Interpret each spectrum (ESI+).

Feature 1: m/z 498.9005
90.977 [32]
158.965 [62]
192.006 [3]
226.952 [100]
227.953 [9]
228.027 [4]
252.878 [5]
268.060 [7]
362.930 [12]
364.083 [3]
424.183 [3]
Likely inorganic or metal-containing ion. Retention time: 876 s.

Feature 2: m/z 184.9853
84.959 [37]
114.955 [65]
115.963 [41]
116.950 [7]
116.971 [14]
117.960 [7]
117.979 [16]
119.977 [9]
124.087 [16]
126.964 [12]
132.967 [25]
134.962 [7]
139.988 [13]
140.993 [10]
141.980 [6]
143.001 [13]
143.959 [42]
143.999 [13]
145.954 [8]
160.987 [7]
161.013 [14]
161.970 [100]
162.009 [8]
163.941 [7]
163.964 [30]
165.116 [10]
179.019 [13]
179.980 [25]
Likely inorganic or metal-containing ion. Retention time: 882 s.

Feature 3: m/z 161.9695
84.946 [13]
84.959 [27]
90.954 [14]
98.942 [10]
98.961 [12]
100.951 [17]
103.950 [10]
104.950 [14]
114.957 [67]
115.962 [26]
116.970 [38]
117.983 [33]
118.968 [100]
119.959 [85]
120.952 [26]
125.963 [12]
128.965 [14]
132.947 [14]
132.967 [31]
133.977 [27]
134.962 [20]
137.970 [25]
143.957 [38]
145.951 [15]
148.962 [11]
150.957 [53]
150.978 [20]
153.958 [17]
Likely inorganic or metal-containing ion. Retention time: 880 s.

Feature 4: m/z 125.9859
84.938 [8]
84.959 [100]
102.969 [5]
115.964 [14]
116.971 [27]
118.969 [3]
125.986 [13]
Likely inorganic or metal-containing ion. Retention time: 883 s.

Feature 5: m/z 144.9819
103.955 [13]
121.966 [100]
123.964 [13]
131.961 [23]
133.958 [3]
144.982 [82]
Likely inorganic or metal-containing ion. Retention time: 874 s.

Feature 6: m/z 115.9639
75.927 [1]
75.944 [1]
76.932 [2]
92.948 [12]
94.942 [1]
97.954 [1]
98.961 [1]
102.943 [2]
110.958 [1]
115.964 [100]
Likely inorganic or metal-containing ion. Retention time: 879 s.

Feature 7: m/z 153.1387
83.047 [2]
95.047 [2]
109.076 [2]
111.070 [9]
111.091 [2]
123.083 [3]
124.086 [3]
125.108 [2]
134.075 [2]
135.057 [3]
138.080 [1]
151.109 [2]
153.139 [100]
Tentative composition C9H17N2+. Retention time: 875 s.

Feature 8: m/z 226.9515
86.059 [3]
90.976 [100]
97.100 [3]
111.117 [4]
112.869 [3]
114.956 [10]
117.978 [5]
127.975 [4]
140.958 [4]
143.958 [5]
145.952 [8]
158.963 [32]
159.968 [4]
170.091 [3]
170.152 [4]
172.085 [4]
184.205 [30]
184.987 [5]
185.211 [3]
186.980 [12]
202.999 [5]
Reads as salt cluster ion (C3H3O6Na4+). Retention time: 877 s.

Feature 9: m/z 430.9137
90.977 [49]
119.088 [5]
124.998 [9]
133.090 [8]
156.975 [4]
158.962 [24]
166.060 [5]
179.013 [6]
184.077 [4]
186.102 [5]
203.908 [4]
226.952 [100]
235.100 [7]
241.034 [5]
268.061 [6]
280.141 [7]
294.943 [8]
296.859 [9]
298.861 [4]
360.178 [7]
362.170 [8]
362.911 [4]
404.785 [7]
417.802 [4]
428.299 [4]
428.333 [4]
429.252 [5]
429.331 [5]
Likely inorganic or metal-containing ion. A better scan would help confirm this. Retention time: 877 s.

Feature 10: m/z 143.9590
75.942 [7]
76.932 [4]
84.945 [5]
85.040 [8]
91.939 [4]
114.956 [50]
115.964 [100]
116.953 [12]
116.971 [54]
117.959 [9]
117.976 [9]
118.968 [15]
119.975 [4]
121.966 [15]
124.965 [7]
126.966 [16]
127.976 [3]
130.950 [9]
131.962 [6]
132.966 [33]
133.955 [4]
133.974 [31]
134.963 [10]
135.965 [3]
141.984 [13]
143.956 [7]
Likely inorganic or metal-containing ion. Retention time: 879 s.

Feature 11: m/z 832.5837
86.097 [18] "C5H12N+"
87.098 [2]
119.086 [3] "C9H11+"
146.981 [62]
158.962 [4]
171.119 [3]
184.073 [25] "C5H15NO4P+"
226.953 [17]
341.306 [8] "C21H41O3+"
489.241 [2]
627.540 [9]
629.554 [4]
648.578 [3]
649.518 [31]
650.519 [16]
651.526 [12]
651.592 [2]
652.533 [3]
652.605 [9]
653.599 [4]
654.606 [5]
772.600 [2]
773.517 [10]
774.513 [6]
775.513 [4]
776.528 [2]
776.591 [5] "C46H83NO6P+ (C2O2 lost)"
832.583 [100] "C48H83NO8P+ precursor"
Tentative composition C48H83NO8P+. A better scan would help confirm this. Retention time: 876 s.

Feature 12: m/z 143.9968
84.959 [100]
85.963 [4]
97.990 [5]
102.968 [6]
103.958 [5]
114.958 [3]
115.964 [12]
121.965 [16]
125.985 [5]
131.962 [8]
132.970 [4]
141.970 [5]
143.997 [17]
Likely inorganic or metal-containing ion. Retention time: 886 s.

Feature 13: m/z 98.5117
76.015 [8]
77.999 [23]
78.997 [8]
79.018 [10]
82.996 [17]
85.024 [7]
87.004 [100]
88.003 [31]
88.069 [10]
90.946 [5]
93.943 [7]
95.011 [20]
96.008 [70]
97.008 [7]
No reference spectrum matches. Formula: undetermined. Retention time: 888 s.

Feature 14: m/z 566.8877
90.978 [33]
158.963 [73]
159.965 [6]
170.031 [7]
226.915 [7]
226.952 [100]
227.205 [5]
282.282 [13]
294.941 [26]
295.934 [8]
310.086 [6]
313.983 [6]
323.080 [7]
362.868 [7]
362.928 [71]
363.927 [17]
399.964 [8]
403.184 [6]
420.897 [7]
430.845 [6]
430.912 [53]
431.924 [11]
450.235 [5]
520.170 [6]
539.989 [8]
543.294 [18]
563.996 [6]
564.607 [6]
Likely inorganic or metal-containing ion. Retention time: 876 s.

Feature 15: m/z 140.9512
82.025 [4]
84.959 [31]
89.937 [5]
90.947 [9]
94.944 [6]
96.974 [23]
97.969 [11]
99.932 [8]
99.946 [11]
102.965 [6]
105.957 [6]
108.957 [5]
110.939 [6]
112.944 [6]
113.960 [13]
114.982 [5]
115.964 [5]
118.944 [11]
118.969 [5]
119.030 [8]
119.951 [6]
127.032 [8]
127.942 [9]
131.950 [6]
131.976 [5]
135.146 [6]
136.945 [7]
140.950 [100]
Likely inorganic or metal-containing ion. Retention time: 887 s.

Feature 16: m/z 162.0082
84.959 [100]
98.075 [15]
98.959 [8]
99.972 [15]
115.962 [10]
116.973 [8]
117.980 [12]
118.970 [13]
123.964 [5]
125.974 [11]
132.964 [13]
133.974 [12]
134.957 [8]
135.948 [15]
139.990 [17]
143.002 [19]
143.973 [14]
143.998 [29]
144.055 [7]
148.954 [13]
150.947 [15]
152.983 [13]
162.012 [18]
Likely inorganic or metal-containing ion. Retention time: 885 s.

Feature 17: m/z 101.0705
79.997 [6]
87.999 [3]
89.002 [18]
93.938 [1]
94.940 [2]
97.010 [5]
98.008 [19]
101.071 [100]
Tentative composition C4H9N2O+. A better scan would help confirm this. Retention time: 878 s.

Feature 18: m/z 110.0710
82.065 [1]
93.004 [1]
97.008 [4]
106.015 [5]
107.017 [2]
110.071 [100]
Likely formula C5H7N3 ([M+H]+, ion C5H8N3+). Retention time: 875 s.

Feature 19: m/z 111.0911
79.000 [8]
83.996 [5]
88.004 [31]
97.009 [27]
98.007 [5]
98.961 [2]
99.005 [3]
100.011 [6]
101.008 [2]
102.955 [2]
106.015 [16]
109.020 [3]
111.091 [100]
Tentative composition C6H11N2+. This spectrum alone may not be enough to confirm it. Retention time: 877 s.

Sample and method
Instrument: maXis 4G
Run details: run type: blank
Title: Nobel twin study blood plasma
Tags: blood, serum, twins, NAFLD, Cirrhosis
Accession: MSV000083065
